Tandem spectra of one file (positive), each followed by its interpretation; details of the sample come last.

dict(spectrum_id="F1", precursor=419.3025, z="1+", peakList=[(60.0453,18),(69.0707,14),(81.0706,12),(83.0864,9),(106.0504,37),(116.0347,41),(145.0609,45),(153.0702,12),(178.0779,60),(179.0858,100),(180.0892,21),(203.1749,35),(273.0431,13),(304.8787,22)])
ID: By mass alone: 116.0347 C4H6NO3+, 106.0504 C3H8NO3+, 83.0864 C6H11+, 81.0706 C6H9+, 69.0707 C5H9+. No confident formula. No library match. Observed at 10.4 min. Energy setting: 55.

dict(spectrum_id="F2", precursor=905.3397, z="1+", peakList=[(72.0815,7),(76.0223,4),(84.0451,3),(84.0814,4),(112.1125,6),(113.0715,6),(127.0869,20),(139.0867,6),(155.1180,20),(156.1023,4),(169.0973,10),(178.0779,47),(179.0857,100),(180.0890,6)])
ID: By mass alone: 127.0869 C6H11N2O+, 113.0715 C5H9N2O+, 112.1125 C7H14N+, 72.0815 C4H10N+. No confident formula. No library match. Observed at 10.4 min. Energy setting: 55.

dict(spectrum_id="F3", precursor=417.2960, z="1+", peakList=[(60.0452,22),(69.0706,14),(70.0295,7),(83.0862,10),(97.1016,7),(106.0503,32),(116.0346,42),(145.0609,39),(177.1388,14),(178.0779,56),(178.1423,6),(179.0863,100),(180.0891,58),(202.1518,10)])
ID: By mass alone: 116.0346 C4H6NO3+, 106.0503 C3H8NO3+, 97.1016 C7H13+, 83.0862 C6H11+, 70.0295 C3H4NO+, 69.0706 C5H9+, 60.0452 C2H6NO+. No confident formula. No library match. Observed at 10.4 min. Energy setting: 55.

dict(spectrum_id="F4", precursor=566.4415, z="1+", peakList=[(55.0551,11,"C4H7+"),(67.0550,13,"C5H7+"),(69.0706,17,"C5H9+"),(81.0705,59,"C6H9+"),(83.0863,11,"C6H11+"),(84.0814,34,"C5H10N+"),(95.0862,13,"C7H11+"),(102.0918,100,"C5H12NO+"),(123.1172,25,"C9H15+"),(178.0779,33,"C14H10+•"),(179.0859,56,"C14H11+"),(273.0435,7),(304.8711,14),(309.2788,63)])
ID: Likely formula C33H59NO6 ([M+H]+, ion C33H60NO6+). Confidence 0.78. Observed at 10.4 min. Energy setting: 55.
Chance of each structure for C33H59NO6 [M+H]+: CCCCCCCCC=CCCCCCCCC(=O)OCCN1C(C)(C)CC(OC(=O)CCC(=O)O)CC1(C)C (in silico) 12%; none of these 88%

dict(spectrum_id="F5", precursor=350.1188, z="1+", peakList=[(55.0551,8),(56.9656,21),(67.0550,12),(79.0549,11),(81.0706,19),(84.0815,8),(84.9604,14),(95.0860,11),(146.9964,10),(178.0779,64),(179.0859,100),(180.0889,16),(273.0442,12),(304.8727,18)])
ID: By mass alone: 95.0860 C7H11+, 84.0815 C5H10N+, 81.0706 C6H9+, 79.0549 C6H7+, 67.0550 C5H7+. No confident formula. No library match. Observed at 10.4 min. Energy setting: 55.

dict(spectrum_id="F6", precursor=558.4363, z="1+", peakList=[(56.9656,9),(57.0707,11,"C4H9+"),(70.0658,47,"C4H8N+"),(81.0704,8,"C6H9+"),(88.0763,39,"C4H10NO+"),(102.0918,41,"C5H12NO+"),(171.0142,12),(178.0780,70,"C14H10+•"),(179.0860,100,"C14H11+"),(180.0893,9),(241.0532,9),(256.2637,97),(273.0435,9),(274.0459,8)])
ID: Best ion formula, uncertain: C31H60NO7+. Another ion of the same compound would help confirm this. Confidence 0.56. Observed at 10.4 min. Energy setting: 55.

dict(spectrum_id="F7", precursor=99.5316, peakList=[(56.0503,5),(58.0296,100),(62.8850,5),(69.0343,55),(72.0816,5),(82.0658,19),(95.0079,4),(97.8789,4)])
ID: No confident formula. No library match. The spectrum may be mixed. Observed at 10.4 min. Energy setting: 55.

dict(spectrum_id="F8", precursor=371.1966, z="1+", peakList=[(57.0707,7,"C4H9+"),(81.0706,10,"C6H9+"),(84.0814,8,"C5H10N+"),(91.0580,7),(102.0917,5,"C5H12NO+"),(120.0580,14,"C8H8O+•"),(123.1170,6,"C9H15+"),(165.0701,42,"C13H9+"),(178.0779,65,"C14H10+•"),(179.0858,100,"C14H11+ (loss of C7H16N2O4)"),(180.0886,9),(193.0655,8,"C14H9O+ (loss of C7H18N2O3)"),(268.9783,10),(352.1260,6)])
ID: Likely formula C21H23NO4 ([M+NH4]+, ion C21H27N2O4+). Confidence 0.71. Observed at 10.5 min. Energy setting: 55.
Chance of each structure for C21H23NO4 [M+NH4]+: Fmoc-L-leucine, CC(C)CC(NC(=O)OCC1c2ccccc2-c2ccccc21)C(=O)O 19%; FMOC-L-Isoleucine, CCC(C)C(NC(=O)OCC1c2ccccc2-c2ccccc21)C(=O)O 14%; Fmoc-N-Me-Val-OH, CC(C)C(C(=O)O)N(C)C(=O)OCC1c2ccccc2-c2ccccc21 5%; CCCC(C(=O)O)N(C)C(=O)OCC1c2ccccc2-c2ccccc21 4%; none of these 58%

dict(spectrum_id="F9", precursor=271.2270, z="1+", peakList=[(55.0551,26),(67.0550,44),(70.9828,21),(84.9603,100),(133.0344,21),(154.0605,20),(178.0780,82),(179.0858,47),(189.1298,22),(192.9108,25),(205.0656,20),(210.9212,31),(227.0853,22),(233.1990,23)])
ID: By mass alone: 67.0550 C5H7+. No confident formula. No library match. Observed at 10.5 min. Energy setting: 55.

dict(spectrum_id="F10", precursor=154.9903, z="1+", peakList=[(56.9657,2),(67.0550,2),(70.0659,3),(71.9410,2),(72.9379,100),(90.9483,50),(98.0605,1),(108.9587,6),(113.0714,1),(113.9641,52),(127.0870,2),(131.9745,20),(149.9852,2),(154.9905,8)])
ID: Likely inorganic or metal-containing ion. Confidence 0.80. Observed at 10.5 min. Energy setting: 55.

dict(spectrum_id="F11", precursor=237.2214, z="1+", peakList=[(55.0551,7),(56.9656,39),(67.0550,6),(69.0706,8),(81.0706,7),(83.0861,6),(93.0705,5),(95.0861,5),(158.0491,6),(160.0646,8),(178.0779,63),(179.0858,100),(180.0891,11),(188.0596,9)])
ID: Best ion formula, uncertain: C16H29O+. Another ion of the same compound would help confirm this. Some main peaks are unassigned, so the spectrum may be mixed. Observed at 10.5 min. Energy setting: 55.

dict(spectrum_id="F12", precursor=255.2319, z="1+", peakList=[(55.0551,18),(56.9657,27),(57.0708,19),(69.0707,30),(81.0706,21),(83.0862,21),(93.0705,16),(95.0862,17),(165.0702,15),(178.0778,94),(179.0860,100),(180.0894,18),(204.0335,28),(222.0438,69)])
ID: Ion formula C16H31O2+; adduct and structure open. Some main peaks are unassigned, so the spectrum may be mixed. Observed at 10.5 min. Energy setting: 55.

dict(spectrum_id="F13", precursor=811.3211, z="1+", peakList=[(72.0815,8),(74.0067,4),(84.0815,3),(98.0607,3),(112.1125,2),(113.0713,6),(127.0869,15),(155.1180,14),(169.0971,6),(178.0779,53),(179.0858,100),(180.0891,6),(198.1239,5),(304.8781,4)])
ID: By mass alone: 127.0869 C6H11N2O+, 113.0713 C5H9N2O+, 72.0815 C4H10N+. No confident formula. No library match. Observed at 10.5 min. Energy setting: 55.

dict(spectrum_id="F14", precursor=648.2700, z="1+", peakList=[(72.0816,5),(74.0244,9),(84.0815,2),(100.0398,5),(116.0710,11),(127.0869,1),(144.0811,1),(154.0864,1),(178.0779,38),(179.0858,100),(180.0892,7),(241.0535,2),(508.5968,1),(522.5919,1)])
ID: By mass alone: 116.0710 C5H10NO2+, 100.0398 C4H6NO2+, 74.0244 C2H4NO2+, 72.0816 C4H10N+. No confident formula. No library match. Observed at 10.5 min. Energy setting: 55.

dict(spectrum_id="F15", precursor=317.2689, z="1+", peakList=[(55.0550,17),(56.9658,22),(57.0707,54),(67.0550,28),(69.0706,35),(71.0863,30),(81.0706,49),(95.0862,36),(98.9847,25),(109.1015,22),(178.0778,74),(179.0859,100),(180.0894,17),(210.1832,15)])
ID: Likely formula C18H36O4 ([M+H]+, ion C18H37O4+). Some main peaks are unassigned, so the spectrum may be mixed. Observed at 10.5 min. Energy setting: 55.

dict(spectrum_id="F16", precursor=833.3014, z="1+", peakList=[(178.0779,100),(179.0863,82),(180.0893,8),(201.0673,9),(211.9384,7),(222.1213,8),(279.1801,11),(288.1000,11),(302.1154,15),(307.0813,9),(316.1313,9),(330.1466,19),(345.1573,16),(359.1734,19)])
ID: No confident formula. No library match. Observed at 10.5 min. Energy setting: 55.

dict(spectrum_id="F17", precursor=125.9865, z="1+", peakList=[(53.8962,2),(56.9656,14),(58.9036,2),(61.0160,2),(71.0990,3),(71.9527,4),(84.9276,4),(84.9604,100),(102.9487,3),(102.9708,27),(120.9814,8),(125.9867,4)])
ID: Reads as calcium adduct ion (CaC3H4NO2+). Confidence 0.65. Observed at 10.5 min. Energy setting: 55.

dict(spectrum_id="F18", precursor=600.2133, z="1+", peakList=[(83.0610,2),(93.0452,2),(110.0717,21,"C5H8N3+"),(156.0771,2),(177.0703,2),(178.0779,66,"C14H10+•"),(179.0858,100,"C14H11+"),(180.0891,6),(298.2749,1)])
ID: Best ion formula, uncertain: C36H30N3O6+. Class: Fluorenes. Confidence 0.79. Observed at 10.6 min. Energy setting: 55.

dict(spectrum_id="F19", precursor=205.0973, z="1+", peakList=[(56.9656,1),(113.9639,2),(117.0702,8,"C9H9+ (loss of C2H4N2O2)"),(118.0654,2),(132.0809,13,"C9H10N+ (loss of C2H3NO2)"),(143.0731,6),(144.0809,100,"C10H10N+ (loss of CH3NO2)"),(145.0649,2),(145.0842,6),(146.0601,4,"C9H8NO+ (loss of C2H5NO)"),(149.0235,3),(155.0605,2),(178.0779,2),(179.0859,3)])
ID: Likely formula C11H12N2O2 ([M+H]+, ion C11H13N2O2+). Class: Indoles and derivatives. Confidence 0.86. Observed at 10.6 min. Energy setting: 55.

dict(spectrum_id="F20", precursor=690.3167, z="1+", peakList=[(72.0816,4),(84.0814,3),(100.0398,5,"C4H6NO2+"),(112.1126,5,"C7H14N+"),(113.0713,10,"C5H9N2O+"),(140.0706,3),(154.0864,3),(155.1180,16,"C8H15N2O+"),(156.1020,3),(178.0779,51,"C14H10+•"),(179.0858,100,"C14H11+"),(180.0891,7),(202.9319,4),(304.8709,2)])
ID: Best ion formula, uncertain: C41H44N3O7+. Confidence 0.59. Observed at 10.6 min. Energy setting: 55.

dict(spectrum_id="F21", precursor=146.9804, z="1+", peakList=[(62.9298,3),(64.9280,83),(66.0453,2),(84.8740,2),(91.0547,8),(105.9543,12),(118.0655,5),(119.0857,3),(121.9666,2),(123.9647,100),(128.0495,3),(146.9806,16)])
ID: Likely inorganic or metal-containing ion. Confidence 0.80. Observed at 10.6 min. Energy setting: 55.

dict(spectrum_id="F22", precursor=390.3110, z="1+", peakList=[(57.0707,19,"C4H9+"),(67.0550,18,"C5H7+"),(73.0292,88,"C3H5O2+"),(81.0706,77,"C6H9+"),(84.0815,45,"C5H10N+"),(95.0861,16,"C7H11+"),(102.0918,61,"C5H12NO+"),(123.1171,40,"C9H15+"),(130.0865,100,"C6H12NO2+"),(149.0235,28),(178.0779,80,"C14H10+•"),(179.0859,90,"C14H11+"),(193.9694,19),(311.2944,54)])
ID: Best ion formula, uncertain: C23H40N3O2+. The call may need more than this one scan. Confidence 0.75. The spectrum may be mixed. Observed at 10.6 min. Energy setting: 55.

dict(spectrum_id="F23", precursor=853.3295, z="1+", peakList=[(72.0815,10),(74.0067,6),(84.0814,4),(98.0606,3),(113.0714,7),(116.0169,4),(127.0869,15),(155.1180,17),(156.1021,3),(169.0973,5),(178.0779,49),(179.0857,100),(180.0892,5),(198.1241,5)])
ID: By mass alone: 127.0869 C6H11N2O+, 113.0714 C5H9N2O+, 72.0815 C4H10N+. No confident formula. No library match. Observed at 10.6 min. Energy setting: 55.

dict(spectrum_id="F24", precursor=296.2586, z="1+", peakList=[(55.0551,42,"C4H7+"),(57.0707,50,"C4H9+"),(67.0550,56,"C5H7+"),(69.0707,43,"C5H9+"),(71.0863,26,"C5H11+"),(79.0549,28,"C6H7+"),(81.0706,84,"C6H9+"),(91.0549,69,"C7H7+"),(93.0704,40,"C7H9+"),(95.0860,48,"C7H11+"),(107.0858,31,"C8H11+ (loss of C10H23NO2)"),(165.0703,24),(178.0779,87),(179.0863,100)])
ID: Ion formula C18H34NO2+; adduct and structure open. Confidence 0.94. Observed at 10.6 min. Energy setting: 55.

dict(spectrum_id="F25", precursor=195.0806, z="1+", peakList=[(56.9656,39),(57.0707,18),(135.0443,20),(139.1119,38),(152.0623,20,"C12H8+•"),(165.0700,29,"C13H9+ (loss of CH2O)"),(167.0857,100,"C13H11+ (loss of CO)"),(176.0623,8),(177.0701,29,"C14H9+ (loss of H2O)"),(178.0784,12,"C14H10+•"),(179.0867,11),(181.0885,9),(190.0024,8),(195.0807,38,"C14H11O+ (precursor)")])
ID: Likely formula C14H10O ([M+H]+, ion C14H11O+). Confidence 0.72. The spectrum may be mixed. Observed at 10.6 min. Energy setting: 55.
Chance of each structure for C14H10O [M+H]+: 9-phenanthrol, Oc1cc2ccccc2c2ccccc12 6%; 9,10-epoxy-9,10-dihydrophenanthrene, c1ccc2c(c1)-c1ccccc1C1OC21 4%; 1-Hydroxyphenanthrene, Oc1cccc2c1ccc1ccccc12 3%; none of these 87%

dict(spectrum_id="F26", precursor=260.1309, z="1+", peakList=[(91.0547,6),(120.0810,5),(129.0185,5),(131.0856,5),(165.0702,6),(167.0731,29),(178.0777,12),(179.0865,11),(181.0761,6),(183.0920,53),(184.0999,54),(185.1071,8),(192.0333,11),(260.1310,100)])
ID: Reads as calcium adduct ion (CaC12H20N4+). Confidence 0.54. Observed at 10.6 min. Energy setting: 55.

dict(spectrum_id="F27", precursor=116.0709, z="1+", peakList=[(55.0188,1),(55.0551,21,"C4H7+ (loss of CH3NO2)"),(56.0140,3,"C2H2NO+ (loss of C3H8O)"),(70.0659,23,"C4H8N+ (loss of CH2O2)"),(71.0691,1),(72.0815,12,"C4H10N+ (loss of CO2)"),(74.0244,19,"C2H4NO2+ (loss of C3H6)"),(74.9382,4),(88.0399,2,"C3H6NO2+ (loss of C2H4)"),(92.9485,1),(98.0606,35,"C5H8NO+ (loss of H2O)"),(99.0639,2),(114.0554,2),(116.0710,100,"C5H10NO2+ (precursor)")])
ID: Likely formula C5H9NO2 ([M+H]+, ion C5H10NO2+). Confidence 0.86. Observed at 10.6 min. Energy setting: 55.
Chance of each structure for C5H9NO2 [M+H]+: pyrrolidine-1-carboxylic acid, O=C(O)N1CCCC1 13%; none of these 87%

dict(spectrum_id="F28", precursor=294.1489, z="1+", peakList=[(55.0551,3),(56.9656,11),(67.0549,4),(81.0705,4,"C6H9+"),(95.0496,4,"C6H7O+ (loss of C13H13NO)"),(98.0605,4),(105.0701,5,"C8H9+ (loss of C11H11NO2)"),(116.0710,15,"C5H10NO2+ (loss of C14H10)"),(165.0701,5,"C13H9+ (loss of C6H11NO2)"),(178.0779,66,"C14H10+•"),(179.0859,100,"C14H11+ (loss of C5H9NO2)"),(180.0889,9),(205.0209,6),(238.1339,4)])
ID: Likely formula C19H19NO2 ([M+H]+, ion C19H20NO2+). Class: Fluorenes. Confidence 0.86. Observed at 10.6 min. Energy setting: 55.

dict(spectrum_id="F29", precursor=316.1307, z="1+", peakList=[(56.9656,21),(57.0707,33,"C4H9+"),(67.0549,18,"C5H7+"),(69.0706,18,"C5H9+"),(71.0863,14,"C5H11+"),(81.0704,13,"C6H9+"),(93.0705,13,"C7H9+"),(95.0861,25,"C7H11+"),(133.0650,19,"C9H9O+ (loss of C10H10NNaO)"),(165.0698,15,"C13H9+ (loss of C6H10NNaO2)"),(178.0778,76,"C14H10+•"),(179.0860,100,"C14H11+ (loss of C5H8NNaO2)"),(180.0894,19),(207.0675,15)])
ID: Likely formula C19H19NO2 ([M+Na]+, ion C19H19NNaO2+). Class: Fluorenes. Another ion of the same compound would help confirm this. Confidence 0.81. Observed at 10.6 min. Energy setting: 55.

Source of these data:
Species: Bacteroides fragilis
MS platform: Thermo Q-Exactive HF
Sample: material: microbial cells; treatment: 13C-labelled inulin tracer; method: Fmoc-derivatization-LC-HRMS; time: 24 h; strain: ATCC 25285; sample source: Bacteroides fragilis cells
Study: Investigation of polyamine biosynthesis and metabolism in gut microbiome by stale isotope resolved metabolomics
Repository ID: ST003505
